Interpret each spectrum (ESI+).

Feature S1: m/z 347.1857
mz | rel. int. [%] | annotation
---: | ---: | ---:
81.0702 | 44 | C6H9+
85.0650 | 13 | C5H9O+
93.0700 | 14 | C7H9+
95.0855 | 29 | C7H11+
105.0698 | 30 | C8H9+
107.0854 | 35 | C8H11+
119.0856 | 14 | C9H11+
121.1011 | 32 | C9H13+
123.0803 | 13 | C8H11O+
131.0857 | 12 | C10H11+
133.1009 | 30 | C10H13+
145.1008 | 30 | C11H13+
147.1169 | 26 | C11H15+
157.1011 | 21 | C12H13+
159.1167 | 12 | C12H15+
171.1174 | 14 | C13H15+
221.1329 | 13 | C17H17+
243.1748 | 34 | C17H23O+
267.1735 | 26 | C19H23O+
269.1891 | 29 | C19H25O+
285.1853 | 49 | C19H25O2+
289.1799 | 72 | C18H25O3+
295.2047 | 100 | 
303.1940 | 13 | C19H27O3+
313.1814 | 12 | 
313.2151 | 67 | 
331.1900 | 61 | 
331.2274 | 45 | 
Identity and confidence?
Ion formula C20H27O5+; adduct and structure open. (p = 0.92). It comes off at 3.7 min.

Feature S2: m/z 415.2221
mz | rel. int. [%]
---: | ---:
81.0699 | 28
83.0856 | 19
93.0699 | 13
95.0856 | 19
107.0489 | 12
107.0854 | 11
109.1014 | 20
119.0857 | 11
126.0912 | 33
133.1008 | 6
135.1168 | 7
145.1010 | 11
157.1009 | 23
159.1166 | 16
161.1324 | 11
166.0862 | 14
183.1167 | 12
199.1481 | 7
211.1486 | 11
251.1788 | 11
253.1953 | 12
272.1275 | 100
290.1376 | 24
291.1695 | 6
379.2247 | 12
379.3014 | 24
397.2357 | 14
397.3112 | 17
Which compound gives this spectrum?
Tentative formulas, best first: C23H31N2O5+ (score 0.24, explains 86%). Small ions: 161.1324 C12H17+, 159.1166 C12H15+, 157.1009 C12H13+, 145.1010 C11H13+, 135.1168 C10H15+, 133.1008 C10H13+, 119.0857 C9H11+, 109.1014 C8H13+, 107.0854 C8H11+, 95.0856 C7H11+, 93.0699 C7H9+, 83.0856 C6H11+, 81.0699 C6H9+. It comes off at 3.9 min.

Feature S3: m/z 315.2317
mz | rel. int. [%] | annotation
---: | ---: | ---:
81.0701 | 8 | C6H9+
83.0851 | 4 | C6H11+
91.9272 | 4 | 
95.0856 | 8 | C7H11+
105.0706 | 4 | C8H9+
107.0856 | 6 | C8H11+
123.0806 | 6 | C8H11O+
147.1166 | 6 | C11H15+
149.0599 | 22 | C9H9O2+
149.1321 | 4 | C11H17+
159.1168 | 4 | C12H15+
173.1328 | 5 | C13H17+
176.1046 | 4 | 
184.9235 | 4 | 
187.1133 | 5 | 
187.1477 | 4 | C14H19+
189.1279 | 5 | C13H17O+
251.7467 | 4 | 
269.1907 | 14 | C19H25O+
297.2192 | 14 | 
315.2307 | 100 | C21H31O2+ precursor
Which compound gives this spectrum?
Likely Alfaxalone, CC(=O)C1CCC2C3CCC4CC(O)CCC4(C)C3C(=O)CC12C (C21H32O3, [M+H-H2O]+). Likely class: Steroids and steroid derivatives. (p = 0.73). It comes off at 5.3 min.
Possible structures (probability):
Alfaxalone, CC(=O)C1CCC2C3CCC4CC(O)CCC4(C)C3C(=O)CC12C as [M+H-H2O]+ 73%
16-Dehydropregnenolone, CC(=O)C1=CCC2C3CC=C4CC(O)CCC4(C)C3CCC12C as [M+H]+ 5%
none of these 22%

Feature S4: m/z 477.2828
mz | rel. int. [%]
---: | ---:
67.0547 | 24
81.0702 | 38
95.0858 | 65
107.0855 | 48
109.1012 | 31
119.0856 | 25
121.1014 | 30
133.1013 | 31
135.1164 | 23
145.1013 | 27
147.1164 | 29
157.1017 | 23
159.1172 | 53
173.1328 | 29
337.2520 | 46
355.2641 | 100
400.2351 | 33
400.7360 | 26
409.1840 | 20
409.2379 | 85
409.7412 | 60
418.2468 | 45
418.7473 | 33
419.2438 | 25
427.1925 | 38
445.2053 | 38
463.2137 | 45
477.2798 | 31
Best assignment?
Tentative formulas, best first: C27H41O7+ (score 0.39, explains 66%). Small ions: 173.1328 C13H17+, 159.1172 C12H15+, 157.1017 C12H13+, 147.1164 C11H15+, 145.1013 C11H13+, 135.1164 C10H15+, 133.1013 C10H13+, 121.1014 C9H13+, 119.0856 C9H11+, 109.1012 C8H13+, 107.0855 C8H11+, 95.0858 C7H11+, 81.0702 C6H9+, 67.0547 C5H7+. It comes off at 4.7 min.

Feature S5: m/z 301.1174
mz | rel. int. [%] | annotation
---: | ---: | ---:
55.0549 | 5 | C4H7+
64.9458 | 5 | 
84.9175 | 5 | 
84.9596 | 5 | 
105.0705 | 5 | C8H9+
107.0488 | 12 | C7H7O+
107.0853 | 7 | C8H11+
108.0518 | 5 | 
119.0858 | 6 | C9H11+
123.0439 | 6 | C7H7O2+
133.0649 | 9 | C9H9O+
134.0679 | 20 | 
145.0654 | 7 | C10H9O+
145.1013 | 10 | C11H13+
147.0806 | 29 | C10H11O+
149.0595 | 72 | C9H9O2+
159.1166 | 8 | C12H15+
173.0958 | 24 | C12H13O+
173.1318 | 5 | C13H17+
226.0741 | 10 | 
229.0979 | 9 | C13H13N2O2+
240.0896 | 10 | 
241.0971 | 100 | C14H13N2O2+
242.0999 | 7 | 
255.1124 | 32 | C15H15N2O2+
283.1071 | 64 | C16H15N2O3+
283.1334 | 8 | 
301.1162 | 6 | C16H17N2O4+ precursor
Best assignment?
Best ion formula, uncertain: C16H17N2O4+. (p = 0.76). It comes off at 3.6 min.

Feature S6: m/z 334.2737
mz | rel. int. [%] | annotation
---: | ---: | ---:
58.0656 | 6 | C3H8N+
81.0700 | 8 | C6H9+
83.0858 | 3 | 
91.0542 | 28 | C7H7+
93.0699 | 3 | 
95.0856 | 6 | C7H11+
107.0858 | 9 | C8H11+
109.1012 | 9 | C8H13+
121.1010 | 3 | 
130.0651 | 100 | C9H8N+
131.0687 | 4 | 
144.0806 | 21 | C10H10N+
147.1167 | 9 | C11H15+
159.1171 | 4 | 
188.0706 | 11 | 
192.1022 | 6 | C11H14NO2+
205.0968 | 7 | 
210.1125 | 36 | 
217.0978 | 8 | 
242.2119 | 14 | C14H28NO2+
244.0969 | 16 | 
255.1130 | 8 | 
256.1161 | 11 | 
297.2218 | 4 | 
302.1212 | 3 | 
315.2325 | 16 | 
316.2351 | 9 | 
334.2744 | 62 | C21H36NO2+ precursor
Annotation?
C21H36NO2+; most likely C21H36NO2 as [M]+. No structure assigned. (p = 0.87). It comes off at 3.5 min.
Possible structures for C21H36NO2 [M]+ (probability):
C[N+](C)(CCCCCCCCCCCC(=O)O)Cc1ccccc1 (in silico) 20%
none of these 80%

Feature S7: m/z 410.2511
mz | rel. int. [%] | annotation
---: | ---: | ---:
70.0608 | 5 | 
81.0701 | 9 | C6H9+
93.0701 | 6 | C7H9+
95.0856 | 19 | C7H11+
107.0859 | 6 | C8H11+
119.0849 | 6 | C9H11+
121.1016 | 6 | C9H13+
131.0860 | 6 | C10H11+
145.1012 | 6 | C11H13+
157.1016 | 19 | C12H13+
159.1167 | 7 | C12H15+
168.1030 | 6 | 
209.1327 | 7 | C16H17+
212.9562 | 5 | 
223.1489 | 5 | C17H19+
252.8646 | 6 | 
355.2545 | 7 | 
410.2549 | 100 | C22H36NO6+ precursor
Which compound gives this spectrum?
Best ion formula, uncertain: C22H36NO6+. A better scan would help confirm this. (p = 0.85). It comes off at 4.2 min.

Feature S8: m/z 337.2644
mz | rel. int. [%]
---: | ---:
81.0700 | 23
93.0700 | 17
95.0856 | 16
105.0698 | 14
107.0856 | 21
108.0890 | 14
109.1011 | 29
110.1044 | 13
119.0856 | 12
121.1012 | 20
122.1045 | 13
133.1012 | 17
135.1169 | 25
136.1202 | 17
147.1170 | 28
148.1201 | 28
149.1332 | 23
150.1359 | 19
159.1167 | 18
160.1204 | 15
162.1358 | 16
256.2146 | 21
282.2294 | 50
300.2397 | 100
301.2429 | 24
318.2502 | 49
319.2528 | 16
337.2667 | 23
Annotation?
Best ion formula, uncertain: C21H35O3+. What was isolated is the M+2 isotope of that ion. It comes off at 5.0 min.

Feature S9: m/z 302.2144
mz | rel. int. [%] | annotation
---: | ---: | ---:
55.0547 | 25 | C4H7+
69.0702 | 25 | C5H9+
79.0543 | 23 | C6H7+
81.0701 | 77 | C6H9+
93.0700 | 76 | C7H9+
95.0857 | 86 | C7H11+
105.0700 | 27 | C8H9+
107.0854 | 76 | C8H11+
109.1012 | 71 | C8H13+
119.0856 | 69 | C9H11+
121.1013 | 73 | C9H13+
131.0854 | 23 | C10H11+
133.1014 | 88 | C10H13+
135.1170 | 56 | C10H15+
145.1013 | 29 | C11H13+
147.1166 | 50 | C11H15+
149.1322 | 22 | C11H17+
159.1170 | 63 | C12H15+
161.1327 | 49 | C12H17+
165.1638 | 100 | C12H21+
173.1325 | 56 | C13H17+
185.1325 | 22 | 
187.1483 | 60 | C14H19+
189.1636 | 70 | C14H21+
207.1747 | 29 | C14H23O+
241.1960 | 23 | 
267.1939 | 24 | 
283.2410 | 57 | 
Which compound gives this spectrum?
Best ion formula, uncertain: C16H32NO2S+. This spectrum alone may not be enough to confirm it. (p = 0.54). It comes off at 5.1 min.

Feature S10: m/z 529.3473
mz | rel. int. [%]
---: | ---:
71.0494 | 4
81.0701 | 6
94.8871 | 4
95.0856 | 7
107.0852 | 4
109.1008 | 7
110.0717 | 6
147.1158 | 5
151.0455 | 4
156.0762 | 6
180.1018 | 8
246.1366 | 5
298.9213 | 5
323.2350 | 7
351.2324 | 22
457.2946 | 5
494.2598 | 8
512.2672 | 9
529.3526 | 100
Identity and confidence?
Small ions: 156.0762 C6H10N3O2+, 109.1008 C8H13+, 107.0852 C8H11+, 95.0856 C7H11+, 81.0701 C6H9+, 71.0494 C4H7O+. It comes off at 4.0 min.

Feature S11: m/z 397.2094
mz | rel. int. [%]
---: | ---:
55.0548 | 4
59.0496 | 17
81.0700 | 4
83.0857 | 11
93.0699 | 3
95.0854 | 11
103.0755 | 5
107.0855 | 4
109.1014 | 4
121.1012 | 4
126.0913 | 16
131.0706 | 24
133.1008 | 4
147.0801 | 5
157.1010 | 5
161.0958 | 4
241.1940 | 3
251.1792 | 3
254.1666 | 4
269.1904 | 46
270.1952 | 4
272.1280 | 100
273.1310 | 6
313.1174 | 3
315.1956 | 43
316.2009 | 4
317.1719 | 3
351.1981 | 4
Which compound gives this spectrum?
Small ions: 157.1010 C12H13+, 131.0706 C6H11O3+, 126.0913 C7H12NO+, 95.0854 C7H11+, 83.0857 C6H11+, 59.0496 C3H7O+. It comes off at 3.9 min.

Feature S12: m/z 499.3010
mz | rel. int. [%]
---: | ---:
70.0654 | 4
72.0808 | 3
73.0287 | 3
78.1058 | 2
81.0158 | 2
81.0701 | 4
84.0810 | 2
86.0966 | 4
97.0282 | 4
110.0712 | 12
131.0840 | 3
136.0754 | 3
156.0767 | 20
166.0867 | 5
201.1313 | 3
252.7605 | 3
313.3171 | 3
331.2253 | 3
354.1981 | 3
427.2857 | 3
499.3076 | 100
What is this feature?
Small ions: 156.0767 C6H10N3O2+, 110.0712 C5H8N3+, 86.0966 C5H12N+, 84.0810 C5H10N+, 81.0701 C6H9+, 73.0287 C3H5O2+, 72.0808 C4H10N+, 70.0654 C4H8N+. Possible markers: 110.0712 (histidine immonium), 86.0966 (leucine or isoleucine immonium), 70.0654 (proline immonium). It comes off at 3.6 min.

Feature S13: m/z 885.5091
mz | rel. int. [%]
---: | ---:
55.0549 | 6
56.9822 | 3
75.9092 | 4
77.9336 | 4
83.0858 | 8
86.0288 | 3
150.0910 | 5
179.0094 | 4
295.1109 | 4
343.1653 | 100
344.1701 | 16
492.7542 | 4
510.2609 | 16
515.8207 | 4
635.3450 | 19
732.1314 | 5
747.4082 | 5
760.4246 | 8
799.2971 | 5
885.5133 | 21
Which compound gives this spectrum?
Small ions: 83.0858 C6H11+, 55.0549 C4H7+. It comes off at 4.4 min.

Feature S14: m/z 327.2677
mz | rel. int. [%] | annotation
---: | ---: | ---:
81.0700 | 18 | C6H9+
91.0542 | 3 | C7H7+
93.0701 | 8 | C7H9+
95.0854 | 14 | C7H11+
98.9840 | 9 | 
105.0697 | 9 | C8H9+
107.0853 | 12 | C8H11+
109.1012 | 10 | C8H13+
119.0859 | 4 | C9H11+
121.1011 | 11 | C9H13+
133.1011 | 9 | C10H13+
135.1171 | 4 | C10H15+
145.1007 | 7 | C11H13+
147.1170 | 19 | C11H15+
149.1321 | 14 | C11H17+
159.1167 | 7 | C12H15+
161.1326 | 49 | C12H17+
163.1481 | 10 | C12H19+
175.1485 | 4 | C13H19+
199.1485 | 8 | C15H19+
201.1635 | 15 | C15H21+
213.1637 | 8 | C16H21+
215.1796 | 18 | C16H23+
227.1791 | 4 | C17H23+
261.1486 | 32 | 
262.1511 | 17 | 
309.2568 | 42 | C23H33+
327.2682 | 100 | C23H35O+ precursor
What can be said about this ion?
Ion formula C23H35O+; adduct and structure open. A better scan would help confirm this. (p = 0.93). It comes off at 5.3 min.

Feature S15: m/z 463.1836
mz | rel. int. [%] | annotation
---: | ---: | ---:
81.0700 | 12 | C6H9+
83.0856 | 3 | C6H11+
93.0700 | 3 | C7H9+
95.0854 | 7 | C7H11+
99.0806 | 7 | C6H11O+
107.0854 | 7 | C8H11+
109.1013 | 9 | C8H13+
119.0860 | 3 | C9H11+
121.1012 | 2 | C9H13+
130.0866 | 2 | C6H12NO2+
133.1012 | 3 | C10H13+
135.1170 | 2 | C10H15+
145.1007 | 3 | C11H13+
147.1168 | 3 | C11H15+
149.0963 | 2 | C10H13O+
157.1010 | 3 | C12H13+
159.1172 | 3 | C12H15+
161.1325 | 3 | C12H17+
173.0960 | 2 | C12H13O+
173.1326 | 2 | C13H17+
177.1270 | 2 | C12H17O+
183.1171 | 2 | C14H15+
255.2108 | 2 | 
391.2622 | 3 | 
409.2755 | 8 | 
427.2831 | 14 | 
445.2959 | 9 | 
463.1842 | 100 | C24H28N2NaO6+ precursor
Identity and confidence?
Best ion formula, uncertain: C24H28N2NaO6+. Another ion of the same compound would help confirm this. (p = 0.84). It comes off at 3.9 min.

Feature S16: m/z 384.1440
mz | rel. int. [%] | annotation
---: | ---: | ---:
55.0547 | 7 | C4H7+
81.0699 | 7 | C6H9+
109.1006 | 7 | C8H13+
159.1166 | 8 | C12H15+
191.0705 | 35 | C11H11O3+
243.0630 | 8 | 
257.1909 | 9 | 
306.1121 | 11 | C19H16NO3+
310.1080 | 8 | C18H16NO4+
316.0959 | 28 | C20H14NO3+
324.1223 | 100 | C19H18NO4+
334.1078 | 13 | C20H16NO4+
352.1202 | 46 | 
Which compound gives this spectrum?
C21H22NO6+; most likely C21H21NO6 as [M+H]+. No structure assigned. (p = 0.84). It comes off at 5.0 min.

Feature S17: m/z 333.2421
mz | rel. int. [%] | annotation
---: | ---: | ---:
81.0701 | 16 | C6H9+
91.0542 | 14 | C7H7+
93.0698 | 16 | C7H9+
95.0855 | 21 | C7H11+
105.0699 | 11 | C8H9+
107.0854 | 22 | C8H11+
109.1012 | 19 | C8H13+
119.0856 | 11 | C9H11+
121.1008 | 13 | C9H13+
130.0651 | 54 | 
133.1012 | 13 | C10H13+
135.1167 | 19 | C10H15+
144.0808 | 15 | 
145.1012 | 13 | C11H13+
147.1167 | 22 | C11H15+
149.1322 | 15 | C11H17+
159.1171 | 20 | C12H15+
167.1063 | 7 | C10H15O2+
175.1124 | 15 | C12H15O+
255.1128 | 100 | 
255.2110 | 12 | C19H27+
256.1159 | 15 | 
279.2103 | 14 | C21H27+
287.2009 | 14 | C19H27O2+
297.2209 | 21 | C21H29O+
301.1178 | 36 | 
315.2315 | 83 | C21H31O2+
333.2421 | 87 | C21H33O3+ precursor
What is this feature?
C21H33O3+; most likely C21H32O3 as [M+H]+. No structure assigned. (p = 0.76). It comes off at 3.5 min.
Possible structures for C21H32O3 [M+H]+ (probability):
Alfaxalone, CC(=O)C1CCC2C3CCC4CC(O)CCC4(C)C3C(=O)CC12C 11%
21-Hydroxypregnenolone, CC12CCC(O)CC1=CCC1C2CCC2(C)C(C(=O)CO)CCC12 10%
CC(=O)C1=CC(O)C2C3CCC4CC(O)CCC4(C)C3CCC12C 5%
none of these 74%

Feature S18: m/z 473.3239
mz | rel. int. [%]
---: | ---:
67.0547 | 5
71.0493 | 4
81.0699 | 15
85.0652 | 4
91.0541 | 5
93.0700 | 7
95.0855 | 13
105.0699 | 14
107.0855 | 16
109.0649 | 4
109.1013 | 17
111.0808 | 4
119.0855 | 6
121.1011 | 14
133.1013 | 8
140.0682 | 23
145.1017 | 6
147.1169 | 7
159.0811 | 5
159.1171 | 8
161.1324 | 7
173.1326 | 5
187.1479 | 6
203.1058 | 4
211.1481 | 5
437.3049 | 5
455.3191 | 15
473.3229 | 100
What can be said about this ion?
Small ions: 173.1326 C13H17+, 161.1324 C12H17+, 159.1171 C12H15+, 147.1169 C11H15+, 145.1017 C11H13+, 133.1013 C10H13+, 121.1011 C9H13+, 119.0855 C9H11+, 111.0808 C7H11O+, 109.1013 C8H13+, 109.0649 C7H9O+, 107.0855 C8H11+, 105.0699 C8H9+, 95.0855 C7H11+, 93.0700 C7H9+, 91.0541 C7H7+, 85.0652 C5H9O+, 81.0699 C6H9+, 71.0493 C4H7O+, 67.0547 C5H7+. Possible markers: 91.0541 (benzyl or tropylium). It comes off at 4.5 min.

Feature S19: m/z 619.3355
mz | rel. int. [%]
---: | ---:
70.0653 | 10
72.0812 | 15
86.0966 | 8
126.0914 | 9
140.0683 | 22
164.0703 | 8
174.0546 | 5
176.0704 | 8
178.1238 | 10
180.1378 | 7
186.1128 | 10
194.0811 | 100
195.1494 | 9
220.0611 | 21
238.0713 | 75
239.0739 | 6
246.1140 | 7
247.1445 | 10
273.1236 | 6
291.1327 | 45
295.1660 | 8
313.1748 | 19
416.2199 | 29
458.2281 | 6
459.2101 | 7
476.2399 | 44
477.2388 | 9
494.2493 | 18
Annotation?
Small ions: 126.0914 C7H12NO+, 86.0966 C5H12N+, 72.0812 C4H10N+, 70.0653 C4H8N+. It comes off at 3.8 min.

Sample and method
Organism: Rattus norvegicus
Mass spectrometer: maXis
Method: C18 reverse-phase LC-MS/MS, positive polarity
Material: feces
Dataset: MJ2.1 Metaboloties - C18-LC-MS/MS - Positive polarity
Tags: MJ2.1 metabolites
Accession: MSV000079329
